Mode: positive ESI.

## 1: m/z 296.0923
	[181.065, 0.048] = C13H9O+
	[208.076, 0.029]
	[234.055, 0.024]
	[235.063, 1.000] = C15H9NO2+•
	[236.070, 0.075] = C15H10NO2+
	[238.049, 0.035]
	[263.058, 0.338] = C16H9NO3+•
	[264.065, 0.080] = C16H10NO3+
	[265.073, 0.022]
	[266.045, 0.041] = C15H8NO4+
	[280.061, 0.033]
	[281.069, 0.117] = C16H11NO4+•
	[296.092, 0.110] = C17H14NO4+ (precursor)
Call: Tentatively Piperolactam D, COc1c(OC)c(O)c2c3c(cc4ccccc42)NC(=O)c13 or a related isomer (C17H13NO4, [M+H]+). (p = 0.61). tR 8.5 min.

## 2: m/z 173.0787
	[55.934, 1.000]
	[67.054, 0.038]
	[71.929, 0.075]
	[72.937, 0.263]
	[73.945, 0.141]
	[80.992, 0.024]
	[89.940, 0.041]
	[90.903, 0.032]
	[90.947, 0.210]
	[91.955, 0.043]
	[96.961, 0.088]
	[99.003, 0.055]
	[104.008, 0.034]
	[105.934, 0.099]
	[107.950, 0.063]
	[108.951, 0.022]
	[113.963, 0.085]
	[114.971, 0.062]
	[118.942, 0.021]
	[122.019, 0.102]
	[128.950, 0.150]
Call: Likely inorganic or metal-containing ion. (p = 0.80). tR 8.5 min.

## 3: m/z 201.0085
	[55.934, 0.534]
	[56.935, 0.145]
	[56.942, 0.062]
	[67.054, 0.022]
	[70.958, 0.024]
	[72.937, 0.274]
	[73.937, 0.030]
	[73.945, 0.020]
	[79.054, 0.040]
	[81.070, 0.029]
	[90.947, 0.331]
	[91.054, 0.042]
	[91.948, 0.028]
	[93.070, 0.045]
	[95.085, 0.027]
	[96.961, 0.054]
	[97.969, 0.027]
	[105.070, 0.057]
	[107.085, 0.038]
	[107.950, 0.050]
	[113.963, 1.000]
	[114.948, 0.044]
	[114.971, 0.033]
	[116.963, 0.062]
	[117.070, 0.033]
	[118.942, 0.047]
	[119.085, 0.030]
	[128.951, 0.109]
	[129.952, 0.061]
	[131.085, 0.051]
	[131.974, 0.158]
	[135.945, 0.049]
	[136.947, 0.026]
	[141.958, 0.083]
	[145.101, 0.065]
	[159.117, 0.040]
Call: Probably not a sample metabolite as such: iron adduct ion, FeC6H11NO3+. (p = 0.91). tR 8.5 min.

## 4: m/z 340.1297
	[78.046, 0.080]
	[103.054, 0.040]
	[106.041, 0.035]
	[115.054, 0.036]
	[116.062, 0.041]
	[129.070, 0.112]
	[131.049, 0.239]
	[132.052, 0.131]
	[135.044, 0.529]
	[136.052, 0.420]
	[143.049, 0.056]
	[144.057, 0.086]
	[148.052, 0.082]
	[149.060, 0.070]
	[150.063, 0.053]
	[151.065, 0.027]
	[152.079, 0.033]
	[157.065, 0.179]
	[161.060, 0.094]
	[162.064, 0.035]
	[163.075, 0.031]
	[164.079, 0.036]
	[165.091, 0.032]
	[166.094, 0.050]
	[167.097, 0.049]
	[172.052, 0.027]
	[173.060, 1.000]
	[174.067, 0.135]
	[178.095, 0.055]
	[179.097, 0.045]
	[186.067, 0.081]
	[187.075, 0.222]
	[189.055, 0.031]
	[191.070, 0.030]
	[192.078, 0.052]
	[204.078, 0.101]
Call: Tentative formulas, best first: C18H18N3O4+ (score 0.80, explains 100%). Top candidate: [M+H]+ of C18H17N3O4. Under C18H18N3O4+: peaks explained: 187.075 C12H11O2+, 173.060 C11H9O2+, 161.060 C10H9O2+, 157.065 C11H9O+, 149.060 C9H9O2+, 143.049 C10H7O+, 135.044 C8H7O2+, 131.049 C9H7O+, 129.070 C10H9+. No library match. tR 8.6 min.

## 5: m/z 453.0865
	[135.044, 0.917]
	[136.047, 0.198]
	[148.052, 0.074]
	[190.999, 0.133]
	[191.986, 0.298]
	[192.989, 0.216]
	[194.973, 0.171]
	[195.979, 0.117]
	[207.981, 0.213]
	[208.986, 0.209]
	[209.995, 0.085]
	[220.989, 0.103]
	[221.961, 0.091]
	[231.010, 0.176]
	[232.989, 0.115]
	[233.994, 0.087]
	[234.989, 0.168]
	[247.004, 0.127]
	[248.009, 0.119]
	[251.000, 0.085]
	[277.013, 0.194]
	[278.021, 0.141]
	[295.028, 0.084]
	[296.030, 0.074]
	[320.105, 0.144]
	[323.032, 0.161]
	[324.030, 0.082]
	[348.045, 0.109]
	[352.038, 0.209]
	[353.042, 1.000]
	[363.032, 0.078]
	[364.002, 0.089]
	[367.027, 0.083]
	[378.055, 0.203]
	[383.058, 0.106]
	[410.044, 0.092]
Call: Likely metal adduct ion. (p = 0.53). tR 8.6 min.

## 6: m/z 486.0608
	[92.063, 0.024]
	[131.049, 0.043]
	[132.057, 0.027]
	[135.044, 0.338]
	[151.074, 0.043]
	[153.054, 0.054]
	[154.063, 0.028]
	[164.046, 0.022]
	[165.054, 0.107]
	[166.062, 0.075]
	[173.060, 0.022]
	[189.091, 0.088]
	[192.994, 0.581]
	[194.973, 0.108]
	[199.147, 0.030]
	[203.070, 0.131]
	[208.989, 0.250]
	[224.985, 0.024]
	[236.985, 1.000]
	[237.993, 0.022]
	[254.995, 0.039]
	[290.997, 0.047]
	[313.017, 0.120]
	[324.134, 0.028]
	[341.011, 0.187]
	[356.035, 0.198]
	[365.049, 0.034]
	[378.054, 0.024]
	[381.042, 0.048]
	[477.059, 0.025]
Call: By mass alone: 153.054 C8H9O3+. Tentative formulas, best first: C21H16N3O9S+ (score 0.35, explains 98%). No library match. tR 8.6 min.

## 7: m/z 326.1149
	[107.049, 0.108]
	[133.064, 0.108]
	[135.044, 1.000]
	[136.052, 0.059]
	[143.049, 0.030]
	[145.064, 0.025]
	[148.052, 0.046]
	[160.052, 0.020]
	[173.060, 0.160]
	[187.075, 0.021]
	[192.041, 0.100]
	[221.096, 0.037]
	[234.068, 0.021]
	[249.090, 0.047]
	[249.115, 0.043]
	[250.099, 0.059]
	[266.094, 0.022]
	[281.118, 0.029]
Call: Probably not a sample metabolite as such: calcium adduct ion, CaC13H22N2O5+. (p = 0.52). tR 8.5 min.

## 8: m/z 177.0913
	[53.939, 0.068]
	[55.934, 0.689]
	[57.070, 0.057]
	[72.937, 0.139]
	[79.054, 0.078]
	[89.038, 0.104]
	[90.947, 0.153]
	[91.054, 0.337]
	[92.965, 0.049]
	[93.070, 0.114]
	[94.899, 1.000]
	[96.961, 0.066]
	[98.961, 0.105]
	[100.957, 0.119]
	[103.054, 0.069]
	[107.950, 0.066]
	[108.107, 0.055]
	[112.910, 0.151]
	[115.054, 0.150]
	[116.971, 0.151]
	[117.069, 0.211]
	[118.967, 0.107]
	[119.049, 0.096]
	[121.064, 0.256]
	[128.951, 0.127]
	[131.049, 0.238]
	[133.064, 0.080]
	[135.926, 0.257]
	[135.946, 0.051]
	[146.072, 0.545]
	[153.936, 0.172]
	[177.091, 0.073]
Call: Best ion formula, uncertain: C11H13O2+. Another ion of the same compound would help confirm this. Much of the strong signal is not assigned to this ion. tR 8.6 min.

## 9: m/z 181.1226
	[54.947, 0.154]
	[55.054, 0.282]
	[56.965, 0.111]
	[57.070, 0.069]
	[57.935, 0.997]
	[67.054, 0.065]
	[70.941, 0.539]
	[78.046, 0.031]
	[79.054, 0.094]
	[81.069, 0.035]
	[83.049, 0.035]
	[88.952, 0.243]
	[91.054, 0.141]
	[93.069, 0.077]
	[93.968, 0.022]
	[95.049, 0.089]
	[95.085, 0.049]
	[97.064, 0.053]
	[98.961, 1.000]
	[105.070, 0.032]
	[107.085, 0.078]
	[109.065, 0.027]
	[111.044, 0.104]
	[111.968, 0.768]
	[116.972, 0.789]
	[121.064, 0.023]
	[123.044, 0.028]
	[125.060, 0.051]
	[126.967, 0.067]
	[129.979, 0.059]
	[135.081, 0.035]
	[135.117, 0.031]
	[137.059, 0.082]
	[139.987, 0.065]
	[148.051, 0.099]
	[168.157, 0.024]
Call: Best ion formula, uncertain: C11H17O2+. Another ion of the same compound would help confirm this. Much of the strong signal is not assigned to this ion. tR 8.5 min.

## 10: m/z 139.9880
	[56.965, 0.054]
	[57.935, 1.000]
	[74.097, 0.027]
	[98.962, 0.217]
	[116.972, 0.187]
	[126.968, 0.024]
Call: Likely inorganic or metal-containing ion. (p = 0.80). tR 8.6 min.

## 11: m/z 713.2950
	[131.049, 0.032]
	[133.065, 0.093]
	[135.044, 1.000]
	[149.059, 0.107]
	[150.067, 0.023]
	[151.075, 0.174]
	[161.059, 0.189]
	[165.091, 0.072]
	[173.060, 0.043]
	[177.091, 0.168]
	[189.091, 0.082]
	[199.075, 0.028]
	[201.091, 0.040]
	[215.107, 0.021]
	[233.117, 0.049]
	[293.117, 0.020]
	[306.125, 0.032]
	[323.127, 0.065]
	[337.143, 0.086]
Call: Tentative formulas, best first: C41H45O11+ (score 0.50, explains 100%). Top candidate: [M+H]+ of C41H44O11. Under C41H45O11+: fragment formulas: 337.143 C21H21O4+, 323.127 C20H19O4+, 233.117 C14H17O3+, 189.091 C12H13O2+, 177.091 C11H13O2+, 173.060 C11H9O2+, 165.091 C10H13O2+, 161.059 C10H9O2+, 151.075 C9H11O2+, 149.059 C9H9O2+, 135.044 C8H7O2+, 133.065 C9H9O+. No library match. tR 8.7 min.

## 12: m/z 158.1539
	[57.070, 1.000] = C4H9+
	[74.937, 0.057]
	[75.935, 0.038]
	[78.997, 0.177]
	[92.948, 0.034]
	[93.946, 0.026]
	[97.007, 0.116]
	[102.091, 0.504] = C5H12NO+
	[106.992, 0.047]
	[158.154, 0.096] = C9H20NO+ (precursor)
Call: C9H20NO+; most likely C9H19NO as [M+H]+. No structure assigned. A better scan would help confirm this. (p = 0.89). tR 8.5 min.
Possible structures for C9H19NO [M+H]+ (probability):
  0.34 N,N-dibutylformamide, CCCCN(C=O)CCCC
  0.66 not listed

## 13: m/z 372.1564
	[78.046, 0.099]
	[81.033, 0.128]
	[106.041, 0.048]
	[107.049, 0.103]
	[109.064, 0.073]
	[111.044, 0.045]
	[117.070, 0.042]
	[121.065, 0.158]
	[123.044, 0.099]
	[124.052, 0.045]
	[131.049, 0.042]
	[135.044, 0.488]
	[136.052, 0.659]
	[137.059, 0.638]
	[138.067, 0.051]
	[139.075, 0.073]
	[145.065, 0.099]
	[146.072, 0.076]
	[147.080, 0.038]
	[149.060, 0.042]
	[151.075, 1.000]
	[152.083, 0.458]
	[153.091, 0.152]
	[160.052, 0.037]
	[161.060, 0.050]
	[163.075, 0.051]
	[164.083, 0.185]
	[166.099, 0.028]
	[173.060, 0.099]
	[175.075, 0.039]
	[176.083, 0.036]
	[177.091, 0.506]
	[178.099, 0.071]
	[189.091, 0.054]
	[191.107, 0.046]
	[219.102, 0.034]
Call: By mass alone: 151.075 C9H11O2+, 139.075 C8H11O2+, 123.044 C7H7O2+, 121.065 C8H9O+, 109.064 C7H9O+, 107.049 C7H7O+, 81.033 C5H5O+. Tentative formulas, best first: C17H27NO6P+ (score 0.24, explains 100%); C19H22N3O5+ (score 0.23, explains 100%). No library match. tR 8.7 min.

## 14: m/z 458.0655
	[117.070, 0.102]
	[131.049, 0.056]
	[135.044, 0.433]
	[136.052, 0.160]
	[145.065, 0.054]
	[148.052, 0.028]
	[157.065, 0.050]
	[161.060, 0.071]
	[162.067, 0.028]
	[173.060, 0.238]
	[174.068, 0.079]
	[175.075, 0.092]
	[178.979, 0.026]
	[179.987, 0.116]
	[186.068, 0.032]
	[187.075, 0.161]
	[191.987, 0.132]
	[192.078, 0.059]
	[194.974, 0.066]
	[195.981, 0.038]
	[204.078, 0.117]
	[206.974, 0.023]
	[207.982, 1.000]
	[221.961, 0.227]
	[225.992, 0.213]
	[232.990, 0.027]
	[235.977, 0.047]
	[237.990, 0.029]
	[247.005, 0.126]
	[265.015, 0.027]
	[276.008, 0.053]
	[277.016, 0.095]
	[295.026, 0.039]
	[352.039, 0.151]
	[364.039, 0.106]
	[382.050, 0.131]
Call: Tentative formulas, best first: C20H16N3O8S+ (score 0.57, explains 100%). Top candidate: [M+H]+ of C20H15N3O8S. Under C20H16N3O8S+: assigned ions: 364.039 C18H10N3O4S+, 352.039 C17H10N3O4S+, 277.016 C13H9O5S+, 247.005 C12H7O4S+, 187.075 C12H11O2+, 175.075 C11H11O2+, 173.060 C11H9O2+, 161.060 C10H9O2+, 157.065 C11H9O+, 145.065 C10H9O+, 135.044 C8H7O2+, 131.049 C9H7O+, 117.070 C9H9+. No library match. tR 8.6 min.

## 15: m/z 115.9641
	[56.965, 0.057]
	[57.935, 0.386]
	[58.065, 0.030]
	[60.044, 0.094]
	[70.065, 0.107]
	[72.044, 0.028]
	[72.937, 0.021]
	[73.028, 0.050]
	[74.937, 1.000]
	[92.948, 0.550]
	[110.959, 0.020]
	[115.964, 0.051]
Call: Probably not a sample metabolite as such: nickel adduct ion, NiC2H4NO+. (p = 0.86). tR 8.6 min.

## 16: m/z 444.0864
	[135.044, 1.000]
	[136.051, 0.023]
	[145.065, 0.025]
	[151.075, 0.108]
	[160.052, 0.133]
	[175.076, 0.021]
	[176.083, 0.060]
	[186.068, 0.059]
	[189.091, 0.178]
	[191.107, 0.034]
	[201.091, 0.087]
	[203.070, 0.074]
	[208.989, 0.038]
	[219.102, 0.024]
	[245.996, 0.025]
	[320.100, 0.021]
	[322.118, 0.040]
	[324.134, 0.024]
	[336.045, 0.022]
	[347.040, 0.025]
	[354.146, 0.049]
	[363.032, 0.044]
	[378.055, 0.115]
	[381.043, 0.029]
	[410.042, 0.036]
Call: Tentative formulas, best first: C20H18N3O7S+ (score 0.48, explains 87%). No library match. tR 8.7 min.

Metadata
Sample origin: Piper nigrum
Preparation in this study: Plant extracts analysed by untargeted LC-MS/MS on an Orbitrap ID-X; injection volume 1 uL for samples, 10 uL for blanks.
Method: Orbitrap ID-X, LC-MS/MS
Title: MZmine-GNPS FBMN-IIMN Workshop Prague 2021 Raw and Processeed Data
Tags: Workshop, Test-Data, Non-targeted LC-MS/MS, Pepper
